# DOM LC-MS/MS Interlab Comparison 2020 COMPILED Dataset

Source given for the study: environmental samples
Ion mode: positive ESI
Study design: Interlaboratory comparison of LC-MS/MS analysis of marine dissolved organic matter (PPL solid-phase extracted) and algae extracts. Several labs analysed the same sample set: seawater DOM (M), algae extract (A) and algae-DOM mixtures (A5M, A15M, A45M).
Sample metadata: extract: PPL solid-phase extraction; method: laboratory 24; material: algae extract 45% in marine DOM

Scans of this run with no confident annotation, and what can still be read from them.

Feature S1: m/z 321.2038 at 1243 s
321.204(100.0) = precursor
289.180(20.5)
303.232(11.2)
149.133(8.3) = C11H17+ (C6H13NaO4 lost)
261.186(5.6) = C17H25O2+ (H5NaO2 lost)
123.117(4.6) = C9H15+ (C8H15NaO4 lost)
271.170(4.2)
303.195(4.2)
109.101(4.2) = C8H13+
285.221(4.1)
243.175(4.0) = C17H23O+ (H7NaO3 lost)
147.117(3.6) = C11H15+ (C6H15NaO4 lost)
233.154(3.1) = C15H21O2+ (C2H9NaO2 lost)
121.102(2.9) = C9H13+
-> Composition C17H30NaO4+; not identified further. Another ion of the same compound would help confirm this. Estimated probability 0.96.

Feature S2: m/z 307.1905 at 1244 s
307.189(100.0) = precursor
275.201(54.0)
97.065(42.4) = C6H9O+
247.169(41.2) = C16H23O2+ (C2H4O2 lost)
275.165(34.1) = C17H23O3+ (CH4O lost)
289.216(30.5)
95.086(25.5) = C7H11+
279.195(23.8) = C17H27O3+ (CO lost)
163.112(21.2) = C11H15O+ (C7H12O3 lost)
289.180(20.9) = C18H25O3+ (H2O lost)
133.101(20.8) = C10H13+ (C8H14O4 lost)
217.003(20.4)
173.133(20.0) = C13H17+ (C5H10O4 lost)
191.107(19.9) = C12H15O2+ (C6H12O2 lost)
-> Composition C18H27O4+; not identified further. Estimated probability 1.00.

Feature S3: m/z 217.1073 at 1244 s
203.128(100.0)
125.096(93.6) = C8H13O+ (C2H4O4 lost)
97.101(52.1) = C7H13+ (C3H4O5 lost)
217.107(39.3) = precursor
173.081(38.0) = C8H13O4+ (C2H4O lost)
135.117(32.3)
139.112(28.1) = C9H15O+ (CH2O4 lost)
111.117(27.3) = C8H15+ (C2H2O5 lost)
155.070(25.3) = C8H11O3+ (C2H6O2 lost)
107.086(24.9) = C8H11+ (C2H6O5 lost)
153.128(21.6)
69.070(21.5) = C5H9+ (C5H8O5 lost)
135.081(20.3) = C9H11O+ (CH6O4 lost)
153.091(19.0) = C9H13O2+ (CH2O2 + H2O lost)
-> Composition C10H17O5+; not identified further. Estimated probability 0.95.

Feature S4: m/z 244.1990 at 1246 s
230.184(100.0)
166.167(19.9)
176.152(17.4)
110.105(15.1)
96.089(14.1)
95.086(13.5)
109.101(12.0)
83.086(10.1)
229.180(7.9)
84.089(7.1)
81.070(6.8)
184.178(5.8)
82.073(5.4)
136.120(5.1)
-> Composition C14H27O3+; not identified further. What was isolated is the M+1 isotope of that ion.

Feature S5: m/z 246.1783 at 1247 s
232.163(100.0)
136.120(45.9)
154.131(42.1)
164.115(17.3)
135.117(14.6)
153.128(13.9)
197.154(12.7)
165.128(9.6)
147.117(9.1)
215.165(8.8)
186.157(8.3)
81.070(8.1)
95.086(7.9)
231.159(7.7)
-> Best ion formula, uncertain: C13H25O4+. What was isolated is the M+1 isotope of that ion.

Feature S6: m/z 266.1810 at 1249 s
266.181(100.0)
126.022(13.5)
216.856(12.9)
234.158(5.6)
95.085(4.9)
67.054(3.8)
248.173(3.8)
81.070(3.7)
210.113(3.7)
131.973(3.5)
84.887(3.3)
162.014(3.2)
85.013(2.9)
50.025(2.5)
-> Best ion formula, uncertain: C14H26NaO3+. What was isolated is the M+1 isotope of that ion.

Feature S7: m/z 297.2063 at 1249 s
279.232(100.0)
265.180(73.4) = C16H25O3+ (CH4O lost)
109.101(59.2) = C8H13+ (C9H16O4 lost)
297.205(31.2) = precursor
95.085(29.4) = C7H11+
149.132(28.4) = C11H17+ (C6H12O4 lost)
137.096(27.9) = C9H13O+ (C8H16O3 lost)
121.101(27.1) = C9H13+ (C8H16O4 lost)
123.117(23.6) = C9H15+ (C8H14O4 lost)
247.169(23.1) = C16H23O2+ (CH6O2 lost)
135.117(22.5) = C10H15+ (C7H14O4 lost)
219.175(22.2) = C15H23O+ (C2H6O3 lost)
81.070(19.4) = C6H9+
233.227(19.3)
-> Composition C17H29O4+; not identified further. Estimated probability 0.91.

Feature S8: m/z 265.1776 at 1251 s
265.178(100.0) = precursor
233.154(18.4)
95.086(12.5) = C7H11+ (C7H15NaO3 lost)
109.101(11.6) = C8H13+ (C6H13NaO3 lost)
81.070(11.0) = C6H9+ (C8H17NaO3 lost)
135.117(9.3) = C10H15+ (C4H11NaO3 lost)
187.148(8.3) = C14H19+ (H7NaO3 lost)
149.133(8.2) = C11H17+ (C3H9NaO3 lost)
67.054(8.2) = C5H7+ (C9H19NaO3 lost)
173.133(7.8) = C13H17+ (CH9NaO3 lost)
123.117(7.6) = C9H15+ (C5H11NaO3 lost)
233.118(7.6)
205.159(7.2) = C14H21O+ (H5NaO2 lost)
107.086(7.1) = C8H11+ (C6H15NaO3 lost)
-> Best ion formula, uncertain: C14H26NaO3+. Estimated probability 0.79.

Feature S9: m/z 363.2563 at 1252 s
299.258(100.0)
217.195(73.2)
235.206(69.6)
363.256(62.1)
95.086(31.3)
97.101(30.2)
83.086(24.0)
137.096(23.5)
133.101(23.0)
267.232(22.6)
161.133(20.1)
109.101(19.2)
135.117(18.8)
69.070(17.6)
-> Small ions: 161.133 C12H17+, 137.096 C9H13O+, 135.117 C10H15+, 133.101 C10H13+, 109.101 C8H13+, 97.101 C7H13+, 95.086 C7H11+, 83.086 C6H11+, 69.070 C5H9+. Ranked ion formulas (unconfirmed): C19H39O4S+ (score 0.48, explains 100%). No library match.

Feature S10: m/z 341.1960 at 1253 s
135.117(100.0) = C10H15+
327.046(75.9)
154.135(73.1)
207.102(68.5) = C12H15O3+ (C6H14O3 lost)
83.086(54.4) = C6H11+
163.112(43.8) = C11H15O+ (C7H14O5 lost)
137.096(39.7) = C9H13O+
277.217(39.7)
111.080(38.9) = C7H11O+
95.086(38.9) = C7H11+
93.070(37.6) = C7H9+
181.122(33.5) = C11H17O2+ (C7H12O4 lost)
121.101(33.1) = C9H13+
291.196(32.8)
-> Best ion formula, uncertain: C18H29O6+. Estimated probability 0.84.

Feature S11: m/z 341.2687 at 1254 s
135.117(100.0) = C10H15+
154.135(71.3)
327.046(68.7)
207.102(60.2)
163.112(52.6) = C11H15O+ (C9H22O3 lost)
137.096(48.9) = C9H13O+
181.122(39.7) = C11H17O2+ (C9H20O2 lost)
83.086(39.2) = C6H11+
111.081(34.9) = C7H11O+
277.217(34.3) = C18H29O2+ (C2H8O2 lost)
109.101(33.7) = C8H13+
125.096(33.4) = C8H13O+
81.070(32.3) = C6H9+
93.070(32.3) = C7H9+
-> Likely formula C20H36O4 ([M+H]+, ion C20H37O4+). Estimated probability 0.85.

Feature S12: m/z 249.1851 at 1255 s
249.185(100.0) = precursor
217.123(39.2)
189.104(24.2)
161.096(18.7) = C11H13O+ (C5H12O lost)
121.101(14.3) = C9H13+ (C7H12O2 lost)
153.128(14.2) = C10H17O+ (C6H8O lost)
189.127(13.4) = C13H17O+ (C3H8O lost)
135.117(12.5) = C10H15+ (C6H10O2 lost)
133.101(11.2) = C10H13+ (C6H12O2 lost)
231.175(11.1) = C16H23O+ (H2O lost)
217.099(11.0)
151.112(10.1) = C10H15O+ (C6H10O lost)
119.086(9.7) = C9H11+ (C7H14O2 lost)
93.070(9.2) = C7H9+ (C9H16O2 lost)
-> Composition C16H25O2+; not identified further. Estimated probability 1.00.

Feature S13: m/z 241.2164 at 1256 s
209.154(100.0)
153.091(64.3)
191.143(60.1)
163.148(56.0) = C12H19+ (C3H10O2 lost)
95.086(53.2) = C7H11+ (C8H18O2 lost)
149.133(51.8)
173.133(49.5)
191.180(45.7) = C14H23+ (CH6O2 lost)
121.101(42.4) = C9H13+ (C6H16O2 lost)
107.086(40.9) = C8H11+ (C7H18O2 lost)
135.117(39.1)
69.070(37.2) = C5H9+ (C10H20O2 lost)
81.070(36.8) = C6H9+ (C9H20O2 lost)
109.101(35.8) = C8H13+ (C7H16O2 lost)
-> Composition C15H29O2+; not identified further. Estimated probability 1.00.

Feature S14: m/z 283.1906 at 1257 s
251.201(100.0)
283.190(67.3) = precursor
251.165(59.1) = C15H23O3+ (CH4O lost)
109.101(45.3) = C8H13+ (C8H14O4 lost)
195.102(37.6) = C11H15O3+ (C5H12O lost)
233.190(33.2)
95.086(32.1) = C7H11+ (C9H16O4 lost)
121.101(31.0) = C9H13+ (C7H14O4 lost)
123.117(29.7) = C9H15+ (C7H12O4 lost)
81.070(28.0) = C6H9+
135.117(27.3) = C10H15+ (C6H12O4 lost)
215.180(27.2)
107.086(25.4) = C8H11+ (C8H16O4 lost)
113.060(25.2) = C6H9O2+ (C10H18O2 lost)
-> Composition C16H27O4+; not identified further. Estimated probability 1.00.

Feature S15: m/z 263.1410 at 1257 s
249.125(100.0) = C13H22KO2+ (CH2 lost)
149.133(36.0) = C11H17+ (C3H7KO2 lost)
93.070(22.0) = C7H9+ (C7H15KO2 lost)
81.070(20.2) = C6H9+ (C8H15KO2 lost)
121.101(17.8) = C9H13+ (C5H11KO2 lost)
107.086(15.6) = C8H11+ (C6H13KO2 lost)
95.086(10.7) = C7H11+ (C7H13KO2 lost)
69.070(10.1) = C5H9+ (C9H15KO2 lost)
129.047(10.0)
109.101(8.0) = C8H13+ (C6H11KO2 lost)
232.163(7.9)
135.117(6.9) = C10H15+ (C4H9KO2 lost)
115.031(6.4)
231.138(6.4)
-> Best ion formula, uncertain: C14H24KO2+. Another ion of the same compound would help confirm this. Estimated probability 0.54.

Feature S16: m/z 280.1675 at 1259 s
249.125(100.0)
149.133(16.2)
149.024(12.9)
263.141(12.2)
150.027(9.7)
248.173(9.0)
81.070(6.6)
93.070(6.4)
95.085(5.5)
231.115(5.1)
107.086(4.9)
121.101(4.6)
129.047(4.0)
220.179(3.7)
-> Precursor loses NH3 to 263.141, CH5N to 249.125. Small ions: 149.133 C11H17+, 95.085 C7H11+, 93.070 C7H9+, 81.070 C6H9+. No confident formula. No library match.

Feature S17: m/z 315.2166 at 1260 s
269.175(100.0) = C15H25O4+ (C2H6O lost)
251.201(95.2) = C16H27O2+ (CH2O2 + H2O lost)
201.164(94.6) = C15H21+ (C2H10O5 lost)
219.174(86.1) = C15H23O+ (C2H8O4 lost)
109.101(73.5) = C8H13+
95.086(73.1) = C7H11+
251.165(72.2) = C15H23O3+ (C2H8O2 lost)
223.170(70.0) = C14H23O2+ (C3H8O3 lost)
283.146(68.2)
265.180(64.7) = C16H25O3+ (CH6O2 lost)
247.169(62.5) = C16H23O2+ (CH8O3 lost)
153.091(57.1) = C9H13O2+ (C8H18O3 lost)
237.185(56.2) = C15H25O2+ (C2H6O3 lost)
139.075(51.7) = C8H11O2+ (C9H20O3 lost)
-> Likely formula C17H30O5 ([M+H]+, ion C17H31O5+). Estimated probability 0.90.

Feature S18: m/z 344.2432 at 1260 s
309.206(100.0) = C18H29O4+ (H2O + NH3 lost)
281.212(95.9) = C17H29O3+ (CH5NO2 lost)
327.078(80.7)
253.144(53.5)
221.118(40.4)
115.039(35.8) = C5H7O3+
193.122(34.7)
277.217(26.9)
183.138(25.0) = C11H19O2+ (C7H15NO3 lost)
277.180(19.8) = C17H25O3+ (CH9NO2 lost)
249.185(15.4) = C16H25O2+ (C2H9NO3 lost)
189.112(15.2) = C9H17O4+ (C9H17NO lost)
197.081(14.1)
165.055(13.5) = C9H9O3+ (C9H25NO2 lost)
-> Likely formula C18H30O5 ([M+NH4]+, ion C18H34NO5+). Estimated probability 0.90.

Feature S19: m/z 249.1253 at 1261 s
217.123(100.0)
249.126(69.9) = precursor
149.133(41.8) = C11H17+ (C2H5KO2 lost)
121.101(35.5) = C9H13+ (C4H9KO2 lost)
93.070(33.4) = C7H9+ (C6H13KO2 lost)
189.127(32.5)
81.070(26.4) = C6H9+ (C7H13KO2 lost)
107.086(25.6) = C8H11+ (C5H11KO2 lost)
189.164(22.7)
147.117(22.3) = C11H15+ (C2H7KO2 lost)
95.086(21.2) = C7H11+ (C6H11KO2 lost)
135.117(19.1) = C10H15+ (C3H7KO2 lost)
231.175(18.1)
109.101(17.8) = C8H13+ (C5H9KO2 lost)
-> Composition C13H22KO2+; not identified further. Another ion of the same compound would help confirm this. Estimated probability 0.96.

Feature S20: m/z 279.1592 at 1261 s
149.023(100.0) = C8H5O3+ (C8H18O lost)
247.169(27.1)
219.174(14.7)
95.086(9.5) = C7H11+ (C9H12O4 lost)
109.101(7.6) = C8H13+ (C8H10O4 lost)
279.158(6.7) = precursor
201.164(6.5) = C15H21+ (CH2O4 lost)
265.180(6.2)
81.070(5.8) = C6H9+ (C10H14O4 lost)
149.096(5.7) = C10H13O+ (C6H10O3 lost)
229.159(5.6)
191.180(5.5) = C14H23+ (C2O4 lost)
205.159(5.0) = C14H21O+ (C2H2O3 lost)
57.070(4.5) = C4H9+
-> Likely formula C16H22O4 ([M+H]+, ion C16H23O4+). Class: Benzene and substituted derivatives. Estimated probability 1.00.
Candidates for C16H22O4 [M+H]+, with the chance of each: Dibutyl phthalate, CCCCOC(=O)c1ccccc1C(=O)OCCCC: 30%; Diisobutyl phthalate, CC(C)COC(=O)c1ccccc1C(=O)OCC(C)C: 7%; Octyl hydrogen phthalate, CCCCCCCCOC(=O)c1ccccc1C(=O)O: 5%; di-sec-butyl phthalate, CCC(C)OC(=O)c1ccccc1C(=O)OC(C)CC: 4%; something else: 54%

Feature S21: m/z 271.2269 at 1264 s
271.227(100.0) = precursor
109.101(54.7) = C8H13+ (C8H18O3 lost)
161.133(49.3)
95.086(46.7) = C7H11+ (C9H20O3 lost)
123.117(36.5) = C9H15+ (C7H16O3 lost)
81.070(36.0) = C6H9+ (C10H22O3 lost)
179.143(34.7)
207.138(33.8)
239.164(33.3)
97.101(32.5) = C7H13+ (C9H18O3 lost)
221.154(30.3)
69.070(28.7) = C5H9+
121.102(28.1) = C9H13+ (C7H18O3 lost)
135.117(27.0) = C10H15+ (C6H16O3 lost)
-> Best ion formula, uncertain: C16H31O3+. Estimated probability 0.81.

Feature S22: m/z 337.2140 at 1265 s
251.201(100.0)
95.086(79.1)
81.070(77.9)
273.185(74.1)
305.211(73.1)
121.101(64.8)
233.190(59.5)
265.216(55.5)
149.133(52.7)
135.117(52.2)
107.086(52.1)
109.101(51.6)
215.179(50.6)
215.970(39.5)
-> Small ions: 149.133 C11H17+, 135.117 C10H15+, 121.101 C9H13+, 109.101 C8H13+, 107.086 C8H11+, 95.086 C7H11+, 81.070 C6H9+. Ranked ion formulas (unconfirmed): C16H34O5P+ (score 0.20, explains 74%). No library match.

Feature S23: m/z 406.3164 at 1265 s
307.227(100.0) = C19H31O3+ (C2H13NO3 lost)
339.253(42.1) = C20H35O4+ (CH9NO2 lost)
203.128(38.5) = C10H19O4+
83.086(27.9) = C6H11+
217.144(23.4) = C11H21O4+ (C10H23NO2 lost)
374.232(17.9)
275.201(17.3) = C18H27O2+ (C3H17NO4 lost)
193.123(15.2) = C12H17O2+
225.149(14.6)
125.096(14.3) = C8H13O+
115.112(13.2) = C7H15O+
357.173(13.2)
107.086(12.8) = C8H11+
119.086(10.8) = C9H11+
-> Best ion formula, uncertain: C21H44NO6+. Estimated probability 0.76.
Candidates for C21H40O6 [M+NH4]+, with the chance of each: dimethyl (9R,10R)-9-hydroxy-10-methoxyoctadecanedioate, COC(=O)CCCCCCCC(O)C(CCCCCCCC(=O)OC)OC: 10%; something else: 90%

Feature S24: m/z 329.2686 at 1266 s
251.201(100.0) = C16H27O2+ (C3H10O2 lost)
219.175(74.3)
201.164(62.5)
95.086(36.9) = C7H11+
135.117(31.5) = C10H15+ (C9H22O4 lost)
81.070(28.4) = C6H9+
109.101(26.6) = C8H13+
279.232(22.9) = C18H31O2+ (CH6O2 lost)
121.101(22.9) = C9H13+
247.170(18.6)
67.054(13.4) = C5H7+
177.164(12.3) = C13H21+ (C6H16O4 lost)
265.180(11.9)
137.096(11.7) = C9H13O+ (C10H24O3 lost)
-> Likely formula C19H36O4 ([M+H]+, ion C19H37O4+). Estimated probability 0.84.

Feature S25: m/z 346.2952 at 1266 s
251.201(100.0) = C16H27O2+ (C3H13NO2 lost)
219.175(48.3)
201.164(35.4)
297.206(16.4)
279.196(16.1)
135.117(12.5) = C10H15+
247.169(11.6)
265.180(11.2)
95.086(11.1) = C7H11+
279.232(10.6) = C18H31O2+ (CH9NO2 lost)
109.101(10.3) = C8H13+
121.101(8.8) = C9H13+
221.190(7.8)
81.070(7.5) = C6H9+
-> Likely formula C19H36O4 ([M+NH4]+, ion C19H40NO4+). Estimated probability 0.82.

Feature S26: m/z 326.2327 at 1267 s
221.117(100.0)
309.206(95.0) = C18H29O4+ (NH3 lost)
115.039(53.0) = C5H7O3+
85.028(37.6) = C4H5O2+
253.143(24.3) = C14H21O4+ (C4H11N lost)
277.180(12.9) = C17H25O3+ (CH7NO lost)
175.112(12.5) = C12H15O+ (C6H17NO3 lost)
193.122(8.2) = C12H17O2+ (C6H15NO2 lost)
203.107(7.6)
294.214(6.3)
216.930(6.0)
87.044(4.6) = C4H7O2+
216.942(4.1)
224.079(4.1)
-> Best ion formula, uncertain: C18H32NO4+. Estimated probability 0.82.

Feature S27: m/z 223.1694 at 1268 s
149.024(100.0)
223.170(78.5) = precursor
177.055(35.0)
163.148(22.2) = C12H19+ (C2H4O2 lost)
95.086(17.3) = C7H11+ (C7H12O2 lost)
107.086(14.6) = C8H11+ (C6H12O2 lost)
121.101(14.1) = C9H13+ (C5H10O2 lost)
205.159(14.0) = C14H21O+ (H2O lost)
111.044(13.2) = C6H7O2+ (C8H16 lost)
135.117(13.1) = C10H15+ (C4H8O2 lost)
149.133(12.5) = C11H17+ (C3H6O2 lost)
177.164(12.1) = C13H21+ (CH2O2 lost)
109.101(12.1) = C8H13+ (C6H10O2 lost)
81.070(11.7) = C6H9+ (C8H14O2 lost)
-> Composition C14H23O2+; not identified further. Estimated probability 0.92.

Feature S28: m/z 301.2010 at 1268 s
269.175(100.0) = C15H25O4+ (CH4O lost)
251.164(35.6) = C15H23O3+ (CH6O2 lost)
195.174(24.9) = C13H23O+ (C3H6O4 lost)
111.044(21.1) = C6H7O2+ (C10H22O3 lost)
251.201(20.9)
95.086(20.3) = C7H11+
255.159(14.2) = C14H23O4+ (C2H6O lost)
241.217(12.5)
107.086(11.9) = C8H11+ (C8H18O5 lost)
269.154(11.9)
223.170(11.7) = C14H23O2+ (C2H6O3 lost)
233.190(11.1)
121.101(11.0) = C9H13+ (C7H16O5 lost)
109.101(10.5) = C8H13+ (C8H16O5 lost)
-> Likely formula C16H28O5 ([M+H]+, ion C16H29O5+). Estimated probability 0.86.

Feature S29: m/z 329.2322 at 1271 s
251.201(100.0) = C16H27O2+ (C2H6O3 lost)
201.164(65.1) = C15H21+ (C3H12O5 lost)
219.174(60.7) = C15H23O+ (C3H10O4 lost)
98.984(38.8)
109.101(37.7) = C8H13+
95.086(35.5) = C7H11+
135.117(32.1) = C10H15+ (C8H18O5 lost)
121.101(31.8) = C9H13+
265.180(27.9) = C16H25O3+ (C2H8O2 lost)
81.070(27.1) = C6H9+
237.185(21.5) = C15H25O2+ (C3H8O3 lost)
137.096(20.3) = C9H13O+ (C9H20O4 lost)
247.170(17.0) = C16H23O2+ (C2H10O3 lost)
133.101(16.5) = C10H13+ (C8H20O5 lost)
-> Likely formula C18H32O5 ([M+H]+, ion C18H33O5+). Estimated probability 0.88.
